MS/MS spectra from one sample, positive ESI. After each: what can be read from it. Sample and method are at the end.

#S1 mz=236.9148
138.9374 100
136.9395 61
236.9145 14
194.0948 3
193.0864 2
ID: Best ion formula, uncertain: C3H4NaO5P2S+. RT = 0.4 min

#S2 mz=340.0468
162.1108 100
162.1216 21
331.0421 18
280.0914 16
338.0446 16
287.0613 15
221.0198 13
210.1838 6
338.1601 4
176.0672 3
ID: Unknown. RT = 0.4 min

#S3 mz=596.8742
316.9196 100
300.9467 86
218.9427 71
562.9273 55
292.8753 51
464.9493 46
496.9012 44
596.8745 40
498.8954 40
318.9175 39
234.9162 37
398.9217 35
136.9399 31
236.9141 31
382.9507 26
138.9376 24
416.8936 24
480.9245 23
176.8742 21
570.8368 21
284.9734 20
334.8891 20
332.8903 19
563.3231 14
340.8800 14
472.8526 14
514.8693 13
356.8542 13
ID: Reads as inorganic or metal-containing ion. RT = 0.5 min

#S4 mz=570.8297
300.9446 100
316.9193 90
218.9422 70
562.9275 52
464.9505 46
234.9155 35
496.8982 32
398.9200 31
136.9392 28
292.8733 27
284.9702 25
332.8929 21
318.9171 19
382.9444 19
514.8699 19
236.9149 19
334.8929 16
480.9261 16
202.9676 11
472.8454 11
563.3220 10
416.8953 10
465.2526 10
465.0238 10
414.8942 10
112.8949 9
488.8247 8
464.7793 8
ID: Reads as inorganic or metal-containing ion. RT = 0.5 min

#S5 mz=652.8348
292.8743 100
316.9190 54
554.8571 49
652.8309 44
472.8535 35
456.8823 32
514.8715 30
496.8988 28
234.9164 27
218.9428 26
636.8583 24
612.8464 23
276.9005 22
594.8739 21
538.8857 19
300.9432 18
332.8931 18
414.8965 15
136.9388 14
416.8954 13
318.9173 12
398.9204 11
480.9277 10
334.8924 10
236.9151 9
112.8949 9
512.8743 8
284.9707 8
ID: Reads as inorganic or metal-containing ion. RT = 0.4 min

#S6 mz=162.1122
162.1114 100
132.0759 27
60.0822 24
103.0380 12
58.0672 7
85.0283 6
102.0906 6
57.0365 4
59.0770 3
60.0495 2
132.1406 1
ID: The ion is C7H16NO3+. RT = 0.3 min

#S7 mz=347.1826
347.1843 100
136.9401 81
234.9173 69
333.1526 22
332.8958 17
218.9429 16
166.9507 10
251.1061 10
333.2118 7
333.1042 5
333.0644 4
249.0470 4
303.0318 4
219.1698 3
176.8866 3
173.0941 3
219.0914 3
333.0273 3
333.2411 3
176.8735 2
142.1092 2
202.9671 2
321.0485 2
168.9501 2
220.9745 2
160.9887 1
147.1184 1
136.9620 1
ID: Best ion formula, uncertain: C20H27O5+. May be an in-source fragment. Some main peaks are unassigned, so the spectrum may be mixed. RT = 0.5 min

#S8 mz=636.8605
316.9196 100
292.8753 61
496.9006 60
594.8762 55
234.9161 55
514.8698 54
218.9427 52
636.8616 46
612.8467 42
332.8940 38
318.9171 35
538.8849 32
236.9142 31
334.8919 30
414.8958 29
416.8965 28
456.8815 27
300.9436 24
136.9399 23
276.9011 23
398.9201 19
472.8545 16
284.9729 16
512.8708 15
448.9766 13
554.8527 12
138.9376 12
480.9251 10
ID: Reads as inorganic or metal-containing ion. RT = 0.4 min

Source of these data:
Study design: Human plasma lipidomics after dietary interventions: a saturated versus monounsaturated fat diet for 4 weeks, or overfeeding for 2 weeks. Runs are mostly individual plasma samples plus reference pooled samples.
Sample: run type: pooled QC
Project: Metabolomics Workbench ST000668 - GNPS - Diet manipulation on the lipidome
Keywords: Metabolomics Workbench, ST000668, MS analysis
